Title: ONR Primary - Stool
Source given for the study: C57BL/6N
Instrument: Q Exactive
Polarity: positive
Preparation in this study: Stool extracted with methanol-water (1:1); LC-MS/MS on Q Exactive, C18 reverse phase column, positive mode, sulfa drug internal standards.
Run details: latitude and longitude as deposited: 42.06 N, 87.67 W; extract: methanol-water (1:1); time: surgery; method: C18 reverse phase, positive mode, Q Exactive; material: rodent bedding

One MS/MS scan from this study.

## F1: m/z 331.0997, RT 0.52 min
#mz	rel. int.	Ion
53.9054	5.3
55.0374	5.2
65.0369	5.6
86.0968	7.6
136.0619	11.7
169.0473	81.3	C6H10NaO4+
331.1000	100.0	C12H20NaO9+ (precursor)
Result: Best ion formula, uncertain: C12H20NaO9+.
